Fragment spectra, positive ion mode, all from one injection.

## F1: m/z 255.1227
81.070	475	C6H9+
93.070	543	C7H9+
95.050	431	C6H7O+
95.086	531	C7H11+
97.065	375	C6H9O+
99.045	605	C5H7O2+
105.070	400	C8H9+
107.086	612	C8H11+
109.065	513	C7H9O+
119.086	411	C9H11+
121.065	458	C8H9O+
121.101	474
123.081	480
125.060	386	C7H9O2+
131.086	443	C10H11+
133.101	449
135.081	671
145.101	409	C11H13+
149.060	450	C9H9O2+
149.096	606
159.117	440	C12H15+ (loss of CH4O5)
163.075	546	C10H11O2+ (loss of C3H8O3)
163.112	504	C11H15O+ (loss of C2H4O4)
173.133	405
177.091	895	C11H13O2+ (loss of C2H6O3)
177.127	402	C12H17O+ (loss of CH2O4)
191.107	853	C12H15O2+ (loss of CH2O2 + H2O)
191.143	421
195.102	861	C11H15O3+ (loss of C2H4O2)
209.117	655	C12H17O3+ (loss of CH2O2)
219.102	779	C13H15O3+ (loss of 2 H2O)
219.138	999
223.096	539	C12H15O4+ (loss of CH4O)
237.112	868	C13H17O4+ (loss of H2O)
237.149	973
255.122	457	C13H19O5+ (precursor)
-> Ion formula C13H19O5+; adduct and structure open. Elutes at 337 s.

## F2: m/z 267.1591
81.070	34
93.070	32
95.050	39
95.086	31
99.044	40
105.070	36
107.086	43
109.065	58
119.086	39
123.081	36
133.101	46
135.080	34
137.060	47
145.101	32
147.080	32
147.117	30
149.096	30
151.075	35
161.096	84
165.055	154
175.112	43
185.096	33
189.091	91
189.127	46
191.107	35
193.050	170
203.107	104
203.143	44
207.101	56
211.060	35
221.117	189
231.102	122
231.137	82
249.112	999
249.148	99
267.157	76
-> Ion formula C15H23O4+; adduct and structure open. Some main peaks are unassigned, so the spectrum may be mixed. Elutes at 341 s.

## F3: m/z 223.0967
79.055	76	C6H7+
81.070	113	C6H9+
91.055	83	C7H7+
93.070	132	C7H9+
95.050	100	C6H7O+
95.086	109	C7H11+
97.065	115	C6H9O+
99.044	79	C5H7O2+
105.070	144	C8H9+
107.049	80	C7H7O+
107.086	187	C8H11+
109.065	145	C7H9O+
117.070	87	C9H9+
119.086	117	C9H11+
121.065	153	C8H9O+
121.101	132
123.081	116
131.086	105	C10H11+ (loss of C2H4O4)
135.080	190
135.117	121	C10H15+ (loss of C2O4)
145.101	224	C11H13+ (loss of CH2O4)
149.060	655	C9H9O2+ (loss of C3H6O2)
149.096	122
159.117	381
163.075	249	C10H11O2+ (loss of C2H4O2)
163.112	273
165.091	97	C10H13O2+ (loss of C2H2O2)
169.101	121
177.091	152	C11H13O2+ (loss of CH2O2)
177.127	644
187.112	356
191.034	90
191.070	82	C11H11O3+ (loss of CH4O)
205.087	129	C12H13O3+ (loss of H2O)
205.122	999
223.098	242	C12H15O4+ (precursor)
-> C12H15O4+; most likely C12H14O4 as [M+H]+. No structure assigned. Elutes at 352 s.

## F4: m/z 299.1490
81.071	188	C6H9+
83.086	377	C6H11+
93.070	201	C7H9+
95.086	215	C7H11+
97.065	155	C6H9O+
98.985	218
99.044	187	C5H7O2+
101.097	383	C6H13O+
107.086	245	C8H11+
109.065	270	C7H9O+
109.102	154	C8H13+
111.044	137	C6H7O2+
113.060	168	C6H9O2+
119.086	196	C9H11+
121.101	170
123.081	223
133.101	194
135.081	153
137.096	158	C9H13O+
143.011	170
149.096	139
151.075	146	C9H11O2+
153.091	140	C9H13O2+
161.096	184	C11H13O+
175.112	146	C12H15O+
199.073	999
203.107	185	C13H15O2+ (loss of C2H8O4)
215.081	259
217.122	159	C14H17O2+ (loss of CH6O4)
221.117	239	C13H17O3+ (loss of C2H6O3)
235.133	181	C14H19O3+ (loss of CH2O2 + H2O)
245.154	177
263.128	232	C15H19O4+ (loss of 2 H2O)
263.165	236
281.140	193	C15H21O5+ (loss of H2O)
281.176	139
-> Best ion formula, uncertain: C15H23O6+. Elutes at 360 s.

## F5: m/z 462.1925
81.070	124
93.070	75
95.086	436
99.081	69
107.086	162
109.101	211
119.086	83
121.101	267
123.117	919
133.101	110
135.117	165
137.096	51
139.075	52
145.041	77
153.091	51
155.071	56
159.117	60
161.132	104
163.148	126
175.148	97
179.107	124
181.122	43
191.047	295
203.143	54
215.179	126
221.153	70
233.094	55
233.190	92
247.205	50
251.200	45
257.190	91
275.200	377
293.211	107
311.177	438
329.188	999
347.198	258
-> By mass alone: 163.148 C12H19+, 161.132 C12H17+, 159.117 C12H15+, 155.071 C8H11O3+, 137.096 C9H13O+, 135.117 C10H15+, 123.117 C9H15+, 119.086 C9H11+, 109.101 C8H13+, 107.086 C8H11+, 99.081 C6H11O+, 95.086 C7H11+, 93.070 C7H9+, 81.070 C6H9+. No formula scored well. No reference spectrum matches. Elutes at 362 s.

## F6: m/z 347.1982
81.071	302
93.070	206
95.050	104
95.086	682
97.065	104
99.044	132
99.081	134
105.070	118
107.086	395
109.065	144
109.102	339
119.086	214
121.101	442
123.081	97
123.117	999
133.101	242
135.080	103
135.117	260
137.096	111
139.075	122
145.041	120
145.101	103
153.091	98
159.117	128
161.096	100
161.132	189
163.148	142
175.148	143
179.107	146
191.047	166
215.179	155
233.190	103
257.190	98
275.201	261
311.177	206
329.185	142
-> Neutral losses: 2 H2O to 311.177. By mass alone: 163.148 C12H19+, 161.132 C12H17+, 159.117 C12H15+, 145.101 C11H13+, 137.096 C9H13O+, 135.117 C10H15+, 123.117 C9H15+, 119.086 C9H11+, 109.102 C8H13+, 109.065 C7H9O+, 107.086 C8H11+, 105.070 C8H9+, 99.081 C6H11O+, 99.044 C5H7O2+, 97.065 C6H9O+, 95.086 C7H11+, 95.050 C6H7O+, 93.070 C7H9+, 81.071 C6H9+. Formula candidates: C17H32O5P+ 0.35; C22H28NaO2+ 0.12. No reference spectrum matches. Elutes at 363 s.

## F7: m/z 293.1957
81.070	38
93.070	42	C7H9+
95.050	49	C6H7O+
95.086	42	C7H11+
97.065	35
99.044	64	C5H7O2+
101.060	999	C5H9O2+
105.070	42	C8H9+
107.086	52	C8H11+
109.065	54	C7H9O+
111.044	47	C6H7O2+
111.081	163	C7H11O+
113.060	42	C6H9O2+
119.086	47	C9H11+
121.065	37
121.101	50
123.081	45
131.086	32
135.081	40
139.075	33
147.080	35
149.023	76
149.096	55
151.075	43	C9H11O2+
153.091	34
165.091	36
167.107	40
175.075	48
177.091	115	C11H13O2+
195.102	110	C11H15O3+ (loss of C3H14O3)
213.112	237	C11H17O4+ (loss of C3H12O2)
233.117	35
247.133	35
251.117	54
275.128	61
275.164	52
-> C14H29O6+; most likely C14H28O6 as [M+H]+. No structure assigned. Elutes at 372 s.

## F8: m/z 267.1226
81.070	214	C6H9+
93.070	255	C7H9+
95.050	265	C6H7O+
95.086	280	C7H11+
99.045	613	C5H7O2+
105.070	270	C8H9+
107.086	279	C8H11+
109.065	263	C7H9O+
119.086	292	C9H11+
121.101	200
123.081	325
133.101	239
135.081	231
137.096	218	C9H13O+
145.101	283	C11H13+
147.117	220	C11H15+
149.096	255
151.075	441	C9H11O2+
161.096	337	C11H13O+
161.132	235	C12H17+
165.091	207	C10H13O2+
171.117	192	C13H15+ (loss of CH4O5)
185.132	267
189.091	196	C12H13O2+ (loss of C2H6O3)
189.127	440	C13H17O+ (loss of CH2O4)
191.107	414	C12H15O2+ (loss of C2H4O3)
193.086	217	C11H13O3+ (loss of C3H6O2)
203.143	571
207.102	267	C12H15O3+ (loss of C2H4O2)
207.138	285
221.118	201	C13H17O3+ (loss of CH2O2)
221.153	278
231.138	666
249.113	306	C14H17O4+ (loss of H2O)
249.150	999
267.122	720	C14H19O5+ (precursor)
-> Best ion formula, uncertain: C14H19O5+. The call may need more than this one scan. Elutes at 373 s.

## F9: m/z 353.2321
79.055	19	C6H7+
81.070	24	C6H9+
83.050	17	C5H7O+
93.070	27	C7H9+
95.050	22	C6H7O+
95.086	27	C7H11+
97.065	24	C6H9O+
99.045	26	C5H7O2+
107.086	28	C8H11+
109.065	25	C7H9O+
109.102	27	C8H13+
111.044	15	C6H7O2+
111.081	17	C7H11O+
113.060	17	C6H9O2+
119.086	19	C9H11+
121.101	17
123.081	24
125.060	15	C7H9O2+
133.101	18
135.081	17
135.117	23	C10H15+
137.096	34	C9H13O+
139.075	17	C8H11O2+
149.096	15
151.075	17	C9H11O2+
153.091	21	C9H13O2+
177.091	17	C11H13O2+
182.094	22	C10H14O3+•
233.190	19	C16H25O+
307.226	41	C19H31O3+ (loss of CH2O2)
317.174	21
317.211	15	C20H29O3+ (loss of 2 H2O)
335.147	17
335.184	15
335.221	142	C20H31O4+ (loss of H2O)
353.232	999	C20H33O5+ (precursor)
-> Ion formula C20H33O5+; adduct and structure open. A better scan would help confirm this. Elutes at 387 s.

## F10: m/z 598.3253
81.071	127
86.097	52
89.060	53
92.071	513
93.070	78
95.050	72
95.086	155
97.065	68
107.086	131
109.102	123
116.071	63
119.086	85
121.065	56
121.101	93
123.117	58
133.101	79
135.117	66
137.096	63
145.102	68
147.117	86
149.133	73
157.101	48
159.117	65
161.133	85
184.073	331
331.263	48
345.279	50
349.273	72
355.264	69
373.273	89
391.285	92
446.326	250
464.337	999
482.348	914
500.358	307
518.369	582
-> Neutral losses: SO3 to 518.369. By mass alone: 161.133 C12H17+, 159.117 C12H15+, 149.133 C11H17+, 147.117 C11H15+, 145.102 C11H13+, 137.096 C9H13O+, 135.117 C10H15+, 123.117 C9H15+, 121.065 C8H9O+, 119.086 C9H11+, 116.071 C5H10NO2+, 109.102 C8H13+, 107.086 C8H11+, 97.065 C6H9O+, 95.086 C7H11+, 95.050 C6H7O+, 93.070 C7H9+, 92.071 C3H10NO2+, 89.060 C4H9O2+, 86.097 C5H12N+, 81.071 C6H9+. No formula scored well. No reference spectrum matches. Elutes at 390 s.

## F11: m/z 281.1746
81.070	349	C6H9+
93.070	348	C7H9+
95.050	268	C6H7O+
95.086	375	C7H11+
99.044	352	C5H7O2+
105.070	249	C8H9+
107.086	379	C8H11+
109.065	541	C7H9O+
109.102	244	C8H13+
119.086	311	C9H11+
121.065	255	C8H9O+
121.101	329
123.081	400
125.060	262	C7H9O2+
133.101	295
135.081	303
137.060	237	C8H9O2+
137.096	290	C9H13O+
139.075	251	C8H11O2+
145.101	258	C11H13+
147.081	253	C10H11O+
149.096	268
151.075	262	C9H11O2+
161.096	356	C11H13O+
165.091	297	C10H13O2+
175.112	296	C12H15O+
203.107	392	C13H15O2+ (loss of C3H10O2)
217.122	360	C14H17O2+ (loss of C2H8O2)
217.158	277	C15H21O+ (loss of CH2O2 + H2O)
221.117	430	C13H17O3+ (loss of C3H8O)
235.133	448	C14H19O3+ (loss of C2H6O)
245.117	271
245.154	653	C16H21O2+ (loss of 2 H2O)
263.128	999
263.164	925	C16H23O3+ (loss of H2O)
281.173	722	C16H25O4+ (precursor)
-> Ion formula C16H25O4+; adduct and structure open. Elutes at 396 s.

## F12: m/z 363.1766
81.071	89	C6H9+
93.070	81	C7H9+
95.050	146	C6H7O+
95.086	116	C7H11+
97.065	88	C6H9O+
99.045	262	C5H7O2+
101.060	72	C5H9O2+
105.070	84	C8H9+
107.086	89	C8H11+
109.065	268	C7H9O+
111.081	78	C7H11O+
113.060	72	C6H9O2+
119.086	74	C9H11+
121.101	77
122.073	136	C8H10O+•
123.081	123
125.060	71	C7H9O2+
127.076	76	C7H11O2+
135.081	82
137.096	72	C9H13O+
139.076	75	C8H11O2+
149.096	76
151.075	90	C9H11O2+
165.091	128	C10H13O2+
181.086	90	C10H13O3+
182.094	297	C10H14O3+•
183.102	186	C10H15O3+
205.122	135	C13H17O2+
229.122	97	C15H17O2+
247.133	177	C15H19O3+
264.136	83	C15H20O4+•
265.143	337	C15H21O4+ (loss of C3H7NaO2)
282.146	81	C15H22O5+•
283.154	93	C15H23O5+ (loss of C3H5NaO)
328.140	124
363.178	999	C18H28NaO6+ (precursor)
-> Best ion formula, uncertain: C18H28NaO6+. Another ion of the same compound would help confirm this. Elutes at 398 s.

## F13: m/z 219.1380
81.070	126	C6H9+
91.055	115	C7H7+
93.070	110	C7H9+
95.050	77	C6H7O+
95.086	89	C7H11+
105.070	208	C8H9+
107.086	91	C8H11+
109.065	77	C7H9O+
117.070	105	C9H9+
119.086	182	C9H11+
121.065	73	C8H9O+ (loss of C6H10O)
121.101	107
123.081	77
131.086	274	C10H11+ (loss of C4H8O2)
133.101	94
135.080	80
137.096	321	C9H13O+ (loss of C5H6O)
145.101	331	C11H13+ (loss of C3H6O2)
149.096	78
155.085	82	C12H11+ (loss of C2H8O2)
157.101	263	C12H13+ (loss of C2H6O2)
159.081	306	C11H11O+ (loss of C3H8O)
159.117	859	C12H15+ (loss of C2H4O2)
161.096	210	C11H13O+ (loss of C3H6O)
163.075	90	C10H11O2+ (loss of C4H8)
173.096	295	C12H13O+ (loss of C2H6O)
173.133	262	C13H17+ (loss of CH2O2)
177.091	191	C11H13O2+ (loss of C3H6)
177.127	137	C12H17O+ (loss of C2H2O)
183.117	180	C14H15+ (loss of 2 H2O)
191.107	92	C12H15O2+ (loss of C2H4)
191.143	94	C13H19O+ (loss of CO)
201.091	999
201.127	314	C14H17O+ (loss of H2O)
203.143	75
219.138	923	C14H19O2+ (precursor)
-> Ion formula C14H19O2+; adduct and structure open. Elutes at 408 s.

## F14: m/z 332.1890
81.071	85	C6H9+
93.070	106	C7H9+
95.086	104	C7H11+
97.065	68	C6H9O+
99.045	67	C5H7O2+
102.092	71	C5H12NO+
107.086	105	C8H11+
109.065	73	C7H9O+
109.102	100	C8H13+
113.060	66	C6H9O2+
121.101	72
123.081	68
127.058	106	C7H11S+
127.075	70	C7H11O2+
133.101	87
135.117	79	C10H15+
153.091	69	C9H13O2+
167.088	225	C10H15S+
167.106	64
169.105	342	C10H17S+
179.107	74	C11H15O2+
184.116	240	C10H18NS+
186.131	112	C10H20NS+
198.149	292	C11H20NO2+
202.126	404	C10H20NOS+
219.138	74	C14H19O2+
233.154	66	C15H21O2+ (loss of CH9NO2S)
237.148	75	C14H21O3+ (loss of C2H9NOS)
247.133	69
248.131	999	C11H22NO3S+ (loss of C5H8O)
251.164	123	C15H23O3+ (loss of CH7NOS)
261.149	124
270.188	89	C15H28NOS+ (loss of CH2O3)
279.159	198
296.168	124	C16H26NO2S+ (loss of 2 H2O)
297.170	69
-> C16H30NO4S+; most likely C16H29NO4S as [M+H]+. No structure assigned. Elutes at 409 s.

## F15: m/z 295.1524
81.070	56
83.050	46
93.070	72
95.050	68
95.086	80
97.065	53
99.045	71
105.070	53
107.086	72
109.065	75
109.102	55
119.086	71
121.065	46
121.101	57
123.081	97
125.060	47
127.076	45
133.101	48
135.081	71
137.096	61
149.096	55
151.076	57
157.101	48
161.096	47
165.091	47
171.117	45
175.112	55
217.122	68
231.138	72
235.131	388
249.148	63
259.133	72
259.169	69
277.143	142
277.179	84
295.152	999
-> Neutral losses: H2O to 277.143, 2 H2O to 259.133, C2H4O2 to 235.131, CH2O2 + H2O to 231.138. By mass alone: 171.117 C13H15+, 157.101 C12H13+, 137.096 C9H13O+, 127.076 C7H11O2+, 125.060 C7H9O2+, 121.065 C8H9O+, 119.086 C9H11+, 109.102 C8H13+, 109.065 C7H9O+, 107.086 C8H11+, 105.070 C8H9+, 99.045 C5H7O2+, 97.065 C6H9O+, 95.086 C7H11+, 95.050 C6H7O+, 93.070 C7H9+, 83.050 C5H7O+, 81.070 C6H9+. No formula scored well. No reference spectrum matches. Elutes at 410 s.

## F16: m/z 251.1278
81.070	109	C6H9+
93.070	95	C7H9+
95.050	97	C6H7O+
95.086	155	C7H11+
99.045	121	C5H7O2+
105.070	113	C8H9+
107.086	178	C8H11+
109.065	119	C7H9O+
109.101	105	C8H13+
111.081	87	C7H11O+
119.086	140	C9H11+
121.101	128
123.081	111
125.023	236	C6H5O3+
131.086	100	C10H11+
133.101	203
135.081	91
145.101	137	C11H13+
147.117	121	C11H15+
149.096	110
153.091	85	C9H13O2+ (loss of C5H6O2)
159.117	97	C12H15+ (loss of C2H4O4)
163.112	111	C11H15O+ (loss of C3H4O3)
173.096	92	C12H13O+ (loss of C2H6O3)
173.133	170	C13H17+ (loss of CH2O4)
175.112	106	C12H15O+ (loss of C2H4O3)
191.107	156	C12H15O2+ (loss of C2H4O2)
191.143	96
193.086	290	C11H13O3+ (loss of C3H6O)
193.122	94	C12H17O2+ (loss of C2H2O2)
205.122	142	C13H17O2+ (loss of CH2O2)
209.117	321	C12H17O3+ (loss of C2H2O)
215.143	115
233.118	184	C14H17O3+ (loss of H2O)
233.153	360
251.127	999	C14H19O4+ (precursor)
-> Ion formula C14H19O4+; adduct and structure open. Elutes at 413 s.

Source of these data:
Species named by the depositors: Lingulodinium
Instrument: Q Exactive
Material: sea spray aerosol (PPL extracted)
Setting: coastal pier, red tide bloom
Method: positive mode
Project: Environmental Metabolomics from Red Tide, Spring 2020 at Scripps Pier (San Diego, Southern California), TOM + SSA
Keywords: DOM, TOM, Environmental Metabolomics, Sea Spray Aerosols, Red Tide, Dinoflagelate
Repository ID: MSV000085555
